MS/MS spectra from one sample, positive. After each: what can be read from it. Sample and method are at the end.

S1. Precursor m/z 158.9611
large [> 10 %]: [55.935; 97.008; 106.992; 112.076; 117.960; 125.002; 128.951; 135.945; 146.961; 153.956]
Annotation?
Reads as iron adduct ion (FeC3H5NO3+). tR 3.9 min.

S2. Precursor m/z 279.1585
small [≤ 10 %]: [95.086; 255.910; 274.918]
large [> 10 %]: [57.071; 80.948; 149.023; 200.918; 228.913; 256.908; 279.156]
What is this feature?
Fragments with one fitting formula: 95.086 C7H11+, 57.071 C4H9+. Formula candidates: C16H23O4+, score 0.17. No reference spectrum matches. tR 3.9 min.

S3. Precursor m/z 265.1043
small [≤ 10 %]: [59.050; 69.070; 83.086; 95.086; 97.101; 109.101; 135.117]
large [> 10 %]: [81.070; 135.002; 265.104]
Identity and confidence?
Fragments with one fitting formula: 135.117 C10H15+, 109.101 C8H13+, 97.101 C7H13+, 95.086 C7H11+, 83.086 C6H11+, 81.070 C6H9+, 69.070 C5H9+, 59.050 C3H7O+. No confident formula. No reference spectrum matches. tR 3.9 min.

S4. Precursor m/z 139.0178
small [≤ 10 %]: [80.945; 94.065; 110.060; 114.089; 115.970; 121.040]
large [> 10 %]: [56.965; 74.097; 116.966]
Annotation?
No confident formula. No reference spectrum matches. tR 3.9 min.

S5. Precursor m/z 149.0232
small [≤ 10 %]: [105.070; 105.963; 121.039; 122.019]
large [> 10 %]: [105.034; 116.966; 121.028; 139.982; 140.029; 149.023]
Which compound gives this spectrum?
Composition C8H5O3+; not identified further. tR 3.9 min.

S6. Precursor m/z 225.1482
large [> 10 %]: [57.070 [C4H9+]; 81.070 [C6H9+]; 84.960; 93.070 [C7H9+]; 95.086 [C7H11+]; 156.975; 178.976; 184.970; 201.973; 201.993]
What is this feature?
C13H21O3+; most likely C13H20O3 as [M+H]+. No structure assigned. tR 3.9 min.
Chance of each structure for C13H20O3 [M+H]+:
  0.06 Methyl jasmonate, CCC=CCC1C(=O)CCC1CC(=O)OC
  0.04 3-heptyl-3,6-dihydro-1H-furo[3,4-c]furan-4-one, CCCCCCCC1OCC2=C1C(=O)OC2
  0.90 other

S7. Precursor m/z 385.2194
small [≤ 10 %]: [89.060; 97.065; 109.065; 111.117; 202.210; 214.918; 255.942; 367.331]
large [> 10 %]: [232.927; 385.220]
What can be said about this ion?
Ion formula probably C18H34NaO7+. Another ion of the same compound would help confirm this. tR 4.0 min.

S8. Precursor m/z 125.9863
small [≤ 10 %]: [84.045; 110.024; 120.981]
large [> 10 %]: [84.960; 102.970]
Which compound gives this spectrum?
Reads as calcium adduct ion (CaC3H4NO2+). tR 4.0 min.

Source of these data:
Mass spectrometer: Q Exactive
Preparation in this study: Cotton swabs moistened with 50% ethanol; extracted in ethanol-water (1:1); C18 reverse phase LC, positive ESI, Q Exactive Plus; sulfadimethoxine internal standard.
Run type: standard
Method: C18 positive ESI Q Exactive Plus
Project: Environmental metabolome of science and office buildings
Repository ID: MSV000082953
